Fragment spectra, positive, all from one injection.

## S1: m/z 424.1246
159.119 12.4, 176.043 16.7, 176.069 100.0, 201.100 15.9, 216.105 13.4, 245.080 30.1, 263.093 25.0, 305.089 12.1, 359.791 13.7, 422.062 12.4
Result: No annotation. Eluted at 2.1 min.

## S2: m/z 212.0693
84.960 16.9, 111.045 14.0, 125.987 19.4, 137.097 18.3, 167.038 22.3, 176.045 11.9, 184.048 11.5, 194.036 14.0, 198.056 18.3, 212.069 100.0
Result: Composition C11H11NNaO2+; not identified further. Another ion of the same compound would help confirm this. Eluted at 3.5 min.

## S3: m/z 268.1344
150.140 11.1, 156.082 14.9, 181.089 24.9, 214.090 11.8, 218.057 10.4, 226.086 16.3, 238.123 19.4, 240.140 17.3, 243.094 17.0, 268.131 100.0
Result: Mass differences fit CO to 240.140. Formula candidates: C17H18NO2+ 0.81. Top candidate: [M+H]+ of C17H17NO2. Under C17H18NO2+: assigned ions: 240.140 C16H18NO+, 238.123 C16H16NO+, 226.086 C14H12NO2+, 156.082 C11H10N+. Eluted at 3.9 min.

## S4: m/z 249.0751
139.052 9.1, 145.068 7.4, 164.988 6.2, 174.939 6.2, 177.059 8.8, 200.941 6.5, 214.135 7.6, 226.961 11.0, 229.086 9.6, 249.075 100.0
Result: Composition C11H14NaO5+; not identified further. Another ion of the same compound would help confirm this. Eluted at 4.1 min.

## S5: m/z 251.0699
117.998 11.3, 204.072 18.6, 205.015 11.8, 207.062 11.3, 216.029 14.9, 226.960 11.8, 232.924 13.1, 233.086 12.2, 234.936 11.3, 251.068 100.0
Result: Best ion formula, uncertain: C14H12NaO3+. Another ion of the same compound would help confirm this. Some main peaks are unassigned, so the spectrum may be mixed. Eluted at 4.1 min.

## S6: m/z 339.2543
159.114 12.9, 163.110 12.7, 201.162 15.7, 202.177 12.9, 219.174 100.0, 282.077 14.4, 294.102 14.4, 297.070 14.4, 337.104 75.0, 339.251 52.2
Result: No confident match or formula. Eluted at 4.3 min.

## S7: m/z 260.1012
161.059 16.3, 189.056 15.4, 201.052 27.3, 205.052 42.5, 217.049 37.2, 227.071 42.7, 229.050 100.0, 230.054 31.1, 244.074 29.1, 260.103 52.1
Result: Best ion formula, uncertain: C15H15O4+. What was isolated is the M+1 isotope of that ion. Eluted at 5.2 min.

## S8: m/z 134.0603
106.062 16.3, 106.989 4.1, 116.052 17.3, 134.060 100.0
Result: Best ion formula, uncertain: C8H8NO+. May be an in-source fragment. Eluted at 5.2 min.

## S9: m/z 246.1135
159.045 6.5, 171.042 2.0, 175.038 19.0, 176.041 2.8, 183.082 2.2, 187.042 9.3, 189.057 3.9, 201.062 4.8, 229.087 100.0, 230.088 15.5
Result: Best ion formula, uncertain: C14H16NO3+. Another ion of the same compound would help confirm this. Eluted at 5.5 min.
Fragment ions: m/z 159.045 C10H7O2+ loss of C4H9NO; m/z 175.038 C10H7O3+ loss of C4H9N; m/z 229.087 C14H13O3+ loss of NH3

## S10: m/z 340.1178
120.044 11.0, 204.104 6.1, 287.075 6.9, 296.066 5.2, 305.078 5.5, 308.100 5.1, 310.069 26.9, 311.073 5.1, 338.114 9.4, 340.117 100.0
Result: Best ion formula, uncertain: C19H18NO5+. Eluted at 6.2 min.

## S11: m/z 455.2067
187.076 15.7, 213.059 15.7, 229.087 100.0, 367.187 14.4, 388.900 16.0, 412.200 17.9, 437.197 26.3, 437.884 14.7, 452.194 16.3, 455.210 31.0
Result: Best ion formula, uncertain: C26H31O7+. A better scan would help confirm this. Eluted at 7.5 min.

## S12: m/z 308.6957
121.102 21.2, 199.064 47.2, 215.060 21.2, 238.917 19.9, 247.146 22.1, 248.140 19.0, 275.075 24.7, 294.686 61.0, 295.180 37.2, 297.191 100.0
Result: No confident match or formula. Eluted at 10.0 min.

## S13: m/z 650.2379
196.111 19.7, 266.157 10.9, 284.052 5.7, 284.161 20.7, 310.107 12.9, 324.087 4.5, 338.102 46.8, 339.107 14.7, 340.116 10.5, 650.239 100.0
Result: Formula candidates: C38H36NO9+ 0.14. Eluted at 10.2 min.

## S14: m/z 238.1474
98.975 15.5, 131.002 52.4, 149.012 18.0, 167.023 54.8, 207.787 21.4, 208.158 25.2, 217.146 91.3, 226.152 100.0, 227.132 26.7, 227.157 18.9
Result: Not annotated. Eluted at 10.4 min.

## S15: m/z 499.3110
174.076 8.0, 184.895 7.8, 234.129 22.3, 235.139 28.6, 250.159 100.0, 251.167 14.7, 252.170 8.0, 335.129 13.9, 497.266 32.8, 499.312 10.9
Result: Best ion formula, uncertain: C36H39N2+. Eluted at 11.3 min.
Fragment ions: m/z 234.129 C17H16N+; m/z 250.159 C18H20N+; m/z 499.312 C36H39N2+ (precursor)

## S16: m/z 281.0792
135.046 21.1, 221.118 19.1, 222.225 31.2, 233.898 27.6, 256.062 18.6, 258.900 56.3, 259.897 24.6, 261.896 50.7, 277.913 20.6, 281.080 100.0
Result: Best ion formula, uncertain: C15H14NaO4+. Another ion of the same compound would help confirm this. Some main peaks are unassigned, so the spectrum may be mixed. Eluted at 12.6 min.

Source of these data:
Species: Citrus sinensis
Acquired on: maXis 4G
Preparation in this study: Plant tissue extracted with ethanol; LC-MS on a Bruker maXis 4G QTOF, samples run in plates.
Sample metadata: genotype: rootstock: Swingle; strain: Hamlin; hlb disease rating: 1; material: Roots
Project: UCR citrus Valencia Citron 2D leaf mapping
Tags: citrus, HLB, greening, leaf, orange, citron
